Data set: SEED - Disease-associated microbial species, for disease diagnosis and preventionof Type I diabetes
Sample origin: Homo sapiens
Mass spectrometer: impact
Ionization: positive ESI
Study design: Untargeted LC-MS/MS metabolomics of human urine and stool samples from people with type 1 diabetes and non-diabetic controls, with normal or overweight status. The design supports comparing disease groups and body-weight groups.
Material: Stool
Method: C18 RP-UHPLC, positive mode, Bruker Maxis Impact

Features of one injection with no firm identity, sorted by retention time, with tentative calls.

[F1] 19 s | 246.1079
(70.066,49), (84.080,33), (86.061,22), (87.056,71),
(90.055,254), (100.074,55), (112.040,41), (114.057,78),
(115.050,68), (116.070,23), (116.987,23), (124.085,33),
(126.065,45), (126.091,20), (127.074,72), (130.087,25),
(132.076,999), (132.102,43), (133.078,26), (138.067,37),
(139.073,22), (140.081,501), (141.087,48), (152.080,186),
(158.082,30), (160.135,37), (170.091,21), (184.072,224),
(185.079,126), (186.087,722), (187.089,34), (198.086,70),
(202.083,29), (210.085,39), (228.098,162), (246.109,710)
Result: Tentative composition C9H16N3O5+.
Fragment ions: 246.109 C9H16N3O5+ (precursor); 228.098 C9H14N3O4+; 198.086 C8H12N3O3+; 186.087 C7H12N3O3+; 184.072 C7H10N3O3+; 140.081 C6H10N3O+; 132.102 C6H14NO2+; 132.076 C4H10N3O2+; 127.074 C7H11O2+; 126.065 C5H8N3O+; 115.050 C4H7N2O2+; 114.057 C5H8NO2+; 112.040 C5H6NO2+; 100.074 C5H10NO+; 90.055 C3H8NO2+; 87.056 C3H7N2O+; 70.066 C4H8N+
Candidates for C9H15N3O5 [M+H]+, with the chance of each: CN(CC(=O)O)C(=N)NCCCC(=O)C(=O)O (in silico): 18%; none of these: 82%

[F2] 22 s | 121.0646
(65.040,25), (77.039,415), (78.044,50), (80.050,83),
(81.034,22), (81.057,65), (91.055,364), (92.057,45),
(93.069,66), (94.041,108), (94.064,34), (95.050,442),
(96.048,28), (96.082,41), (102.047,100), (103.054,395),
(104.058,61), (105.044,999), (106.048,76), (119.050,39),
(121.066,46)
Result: Composition C8H9O+; not identified further.
Fragment ions: 121.066 C8H9O+ (precursor); 103.054 C8H7+; 95.050 C6H7O+; 93.069 C7H9+; 91.055 C7H7+; 77.039 C6H5+

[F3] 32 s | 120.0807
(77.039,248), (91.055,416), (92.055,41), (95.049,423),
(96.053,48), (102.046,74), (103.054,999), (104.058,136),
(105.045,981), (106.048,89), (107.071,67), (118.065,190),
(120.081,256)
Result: Composition C8H10N+; not identified further.

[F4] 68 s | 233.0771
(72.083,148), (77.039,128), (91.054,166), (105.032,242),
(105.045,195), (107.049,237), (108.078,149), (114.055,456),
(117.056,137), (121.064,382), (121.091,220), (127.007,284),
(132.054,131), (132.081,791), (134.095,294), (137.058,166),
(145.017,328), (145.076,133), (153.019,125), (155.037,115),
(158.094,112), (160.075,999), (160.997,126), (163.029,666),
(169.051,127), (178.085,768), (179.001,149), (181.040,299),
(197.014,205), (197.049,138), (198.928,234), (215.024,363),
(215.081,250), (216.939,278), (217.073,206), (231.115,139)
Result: Tentative composition C11H14NaO4+. This ion alone may not settle the call. Much of the strong signal is not assigned to this ion.

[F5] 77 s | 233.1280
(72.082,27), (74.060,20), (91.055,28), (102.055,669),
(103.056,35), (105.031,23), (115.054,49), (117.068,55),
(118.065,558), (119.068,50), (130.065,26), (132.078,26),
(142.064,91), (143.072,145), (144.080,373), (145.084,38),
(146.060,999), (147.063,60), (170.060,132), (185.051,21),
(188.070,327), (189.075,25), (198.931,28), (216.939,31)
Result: Tentatively 2-(dimethylamino)-3-(1H-indol-3-yl)propanoic acid, CN(C)C(Cc1c[nH]c2ccccc12)C(=O)O (C13H16N2O2, [M+H]+).
Fragment ions: 188.070 C11H10NO2+; 170.060 C11H8NO+; 146.060 C9H8NO+; 144.080 C10H10N+; 142.064 C10H8N+; 118.065 C8H8N+; 117.068 C9H9+; 115.054 C9H7+; 102.055 C4H8NO2+
Candidates for C13H16N2O2 [M+H]+, with the chance of each: 2-(dimethylamino)-3-(1H-indol-3-yl)propanoic acid, CN(C)C(Cc1c[nH]c2ccccc12)C(=O)O: 63%; none of these: 37%

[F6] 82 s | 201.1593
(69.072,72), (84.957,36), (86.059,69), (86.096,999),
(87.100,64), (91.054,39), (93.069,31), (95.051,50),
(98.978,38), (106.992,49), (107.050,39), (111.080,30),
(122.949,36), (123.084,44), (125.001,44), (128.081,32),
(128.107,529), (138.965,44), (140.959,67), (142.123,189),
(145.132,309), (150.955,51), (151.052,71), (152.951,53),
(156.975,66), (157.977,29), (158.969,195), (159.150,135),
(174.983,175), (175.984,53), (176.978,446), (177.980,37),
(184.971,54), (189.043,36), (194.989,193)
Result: C10H21N2O2+; most likely C10H20N2O2 as [M+H]+. No structure assigned.
Fragment ions: 159.150 C8H19N2O+; 145.132 C7H17N2O+; 142.123 C8H16NO+; 128.107 C7H14NO+; 95.051 C6H7O+; 86.096 C5H12N+; 86.059 C4H8NO+

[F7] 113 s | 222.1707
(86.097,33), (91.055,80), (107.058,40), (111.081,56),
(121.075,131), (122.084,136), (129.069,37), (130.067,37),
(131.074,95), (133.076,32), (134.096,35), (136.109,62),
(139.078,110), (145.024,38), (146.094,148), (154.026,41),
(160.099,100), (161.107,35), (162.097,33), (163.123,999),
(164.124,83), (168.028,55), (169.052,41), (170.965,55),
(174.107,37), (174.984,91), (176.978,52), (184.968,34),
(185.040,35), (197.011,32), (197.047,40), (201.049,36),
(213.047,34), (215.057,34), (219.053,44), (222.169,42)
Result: Tentative composition C11H20N5+.
Fragment ions: 222.169 C11H20N5+ (precursor); 163.123 C10H15N2+; 121.075 C7H9N2+; 91.055 C7H7+

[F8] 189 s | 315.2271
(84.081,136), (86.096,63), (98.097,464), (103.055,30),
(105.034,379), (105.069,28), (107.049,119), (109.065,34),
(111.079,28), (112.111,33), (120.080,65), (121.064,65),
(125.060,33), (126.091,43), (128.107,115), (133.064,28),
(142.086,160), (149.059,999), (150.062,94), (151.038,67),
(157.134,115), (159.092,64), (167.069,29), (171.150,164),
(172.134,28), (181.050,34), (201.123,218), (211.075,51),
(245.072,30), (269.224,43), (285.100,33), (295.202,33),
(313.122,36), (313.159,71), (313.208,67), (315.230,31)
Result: Tentative composition C16H31N2O4+. This scan alone may not settle the call.
Fragment ions: 315.230 C16H31N2O4+ (precursor); 269.224 C15H29N2O2+; 201.123 C9H17N2O3+; 171.150 C9H19N2O+; 159.092 C10H11N2+; 157.134 C8H17N2O+; 151.038 C8H7O3+; 149.059 C9H9O2+; 142.086 C7H12NO2+; 128.107 C7H14NO+; 126.091 C7H12NO+; 121.064 C8H9O+; 120.080 C8H10N+; 107.049 C7H7O+; 105.034 C7H5O+; 98.097 C6H12N+; 86.096 C5H12N+; 84.081 C5H10N+

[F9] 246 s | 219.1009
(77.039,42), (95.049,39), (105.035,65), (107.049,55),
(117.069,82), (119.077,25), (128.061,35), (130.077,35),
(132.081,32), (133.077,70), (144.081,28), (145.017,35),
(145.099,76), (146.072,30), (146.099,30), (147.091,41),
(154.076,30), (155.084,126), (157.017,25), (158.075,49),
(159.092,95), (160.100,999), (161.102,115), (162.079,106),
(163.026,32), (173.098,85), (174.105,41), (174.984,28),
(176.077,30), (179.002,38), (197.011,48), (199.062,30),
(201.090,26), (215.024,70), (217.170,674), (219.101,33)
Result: Composition C13H15O3+; not identified further. This scan alone may not settle the call. Much of the strong signal is not assigned to this ion.

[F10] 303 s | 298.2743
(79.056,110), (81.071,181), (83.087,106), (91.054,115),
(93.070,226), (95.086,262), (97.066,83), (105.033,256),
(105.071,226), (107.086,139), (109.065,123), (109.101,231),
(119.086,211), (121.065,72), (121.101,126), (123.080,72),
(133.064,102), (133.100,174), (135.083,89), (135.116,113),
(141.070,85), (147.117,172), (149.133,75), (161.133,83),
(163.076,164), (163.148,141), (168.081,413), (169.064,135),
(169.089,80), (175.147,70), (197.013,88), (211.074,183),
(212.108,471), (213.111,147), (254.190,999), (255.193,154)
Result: Tentative composition C18H36NO2+. This scan alone may not settle the call.

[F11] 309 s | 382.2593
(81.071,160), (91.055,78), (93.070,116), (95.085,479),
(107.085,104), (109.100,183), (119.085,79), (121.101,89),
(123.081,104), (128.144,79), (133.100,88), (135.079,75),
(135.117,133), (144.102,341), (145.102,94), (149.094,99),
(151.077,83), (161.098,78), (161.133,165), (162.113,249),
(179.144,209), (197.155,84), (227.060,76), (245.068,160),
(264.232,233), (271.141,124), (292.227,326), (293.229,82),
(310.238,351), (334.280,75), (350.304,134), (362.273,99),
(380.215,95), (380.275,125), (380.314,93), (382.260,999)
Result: Tentative composition C21H36NO5+.
Fragment ions: 382.260 C21H36NO5+ (precursor); 310.238 C18H32NO3+; 292.227 C18H30NO2+; 264.232 C17H30NO+; 197.155 C12H21O2+; 179.144 C12H19O+; 162.113 C7H16NO3+; 161.133 C12H17+; 151.077 C9H11O2+; 149.094 C10H13O+; 144.102 C7H14NO2+; 135.117 C10H15+; 135.079 C9H11O+; 133.100 C10H13+; 128.144 C8H18N+; 123.081 C8H11O+; 121.101 C9H13+; 119.085 C9H11+; 109.100 C8H13+; 107.085 C8H11+; 95.085 C7H11+; 93.070 C7H9+; 91.055 C7H7+; 81.071 C6H9+
Candidates for C21H32O5 [M+NH4]+, with the chance of each: COC(=O)C1(C)CCCC2(C)C3CC4OOC3(C=C4C(C)(C)O)CCC12: 15%; C=C1CCC2C(C)(CO)C(O)CCC2(C)C1CC=C1C(=O)OCC1OC: 12%; none of these: 73%

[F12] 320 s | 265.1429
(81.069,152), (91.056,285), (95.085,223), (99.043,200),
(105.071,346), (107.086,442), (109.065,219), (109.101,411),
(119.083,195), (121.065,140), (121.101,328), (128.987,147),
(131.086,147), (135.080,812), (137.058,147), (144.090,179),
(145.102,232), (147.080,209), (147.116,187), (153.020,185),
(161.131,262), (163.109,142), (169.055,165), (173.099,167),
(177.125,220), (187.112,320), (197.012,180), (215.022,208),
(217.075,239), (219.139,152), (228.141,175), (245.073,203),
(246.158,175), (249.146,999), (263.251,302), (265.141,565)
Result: Composition C15H21O4+; not identified further.
Fragment ions: 265.141 C15H21O4+ (precursor); 219.139 C14H19O2+; 187.112 C13H15O+; 177.125 C12H17O+; 161.131 C12H17+; 147.116 C11H15+; 147.080 C10H11O+; 145.102 C11H13+; 137.058 C8H9O2+; 135.080 C9H11O+; 131.086 C10H11+; 121.101 C9H13+; 121.065 C8H9O+; 109.101 C8H13+; 109.065 C7H9O+; 107.086 C8H11+; 105.071 C8H9+; 99.043 C5H7O2+; 95.085 C7H11+; 81.069 C6H9+

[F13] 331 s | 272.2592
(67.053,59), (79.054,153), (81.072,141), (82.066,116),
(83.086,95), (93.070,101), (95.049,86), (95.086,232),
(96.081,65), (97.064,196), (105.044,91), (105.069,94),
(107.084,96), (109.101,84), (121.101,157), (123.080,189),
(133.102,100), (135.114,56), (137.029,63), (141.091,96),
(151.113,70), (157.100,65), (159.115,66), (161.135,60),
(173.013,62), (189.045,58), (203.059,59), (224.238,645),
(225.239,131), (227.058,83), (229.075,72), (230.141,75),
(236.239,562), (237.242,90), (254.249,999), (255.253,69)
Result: C16H34NO2+; most likely C16H33NO2 as [M+H]+. No structure assigned.
Fragment ions: 254.249 C16H32NO+; 236.239 C16H30N+; 224.238 C15H30N+; 141.091 C8H13O2+; 133.102 C10H13+; 123.080 C8H11O+; 121.101 C9H13+; 109.101 C8H13+; 107.084 C8H11+; 105.069 C8H9+; 97.064 C6H9O+; 96.081 C6H10N+; 95.086 C7H11+; 95.049 C6H7O+; 93.070 C7H9+; 83.086 C6H11+; 82.066 C5H8N+; 81.072 C6H9+; 79.054 C6H7+; 67.053 C5H7+

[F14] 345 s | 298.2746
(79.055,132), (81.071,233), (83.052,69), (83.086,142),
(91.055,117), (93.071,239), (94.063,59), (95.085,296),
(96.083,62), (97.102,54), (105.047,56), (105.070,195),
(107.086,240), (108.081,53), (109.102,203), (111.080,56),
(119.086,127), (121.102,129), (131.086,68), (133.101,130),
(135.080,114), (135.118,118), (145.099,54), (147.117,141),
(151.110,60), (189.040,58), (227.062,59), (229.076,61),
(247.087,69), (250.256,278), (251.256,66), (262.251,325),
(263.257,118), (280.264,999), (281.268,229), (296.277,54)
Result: C18H36NO2+; most likely C18H35NO2 as [M+H]+. No structure assigned.
Fragment ions: 280.264 C18H34NO+; 262.251 C18H32N+; 250.256 C17H32N+; 151.110 C10H15O+; 147.117 C11H15+; 145.099 C11H13+; 135.118 C10H15+; 135.080 C9H11O+; 133.101 C10H13+; 131.086 C10H11+; 121.102 C9H13+; 119.086 C9H11+; 111.080 C7H11O+; 109.102 C8H13+; 108.081 C7H10N+; 107.086 C8H11+; 105.070 C8H9+; 97.102 C7H13+; 95.085 C7H11+; 94.063 C6H8N+; 93.071 C7H9+; 91.055 C7H7+; 83.086 C6H11+; 81.071 C6H9+; 79.055 C6H7+

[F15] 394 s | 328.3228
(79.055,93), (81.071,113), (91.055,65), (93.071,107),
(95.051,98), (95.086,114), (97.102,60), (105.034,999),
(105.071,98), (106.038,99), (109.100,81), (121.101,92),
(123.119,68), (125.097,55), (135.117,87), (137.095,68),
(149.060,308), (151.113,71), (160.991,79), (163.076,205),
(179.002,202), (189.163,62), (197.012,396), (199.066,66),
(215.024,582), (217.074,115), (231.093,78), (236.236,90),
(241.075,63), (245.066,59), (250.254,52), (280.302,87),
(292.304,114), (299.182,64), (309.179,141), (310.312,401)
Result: Tentative composition C20H42NO2+. This scan alone may not settle the call.
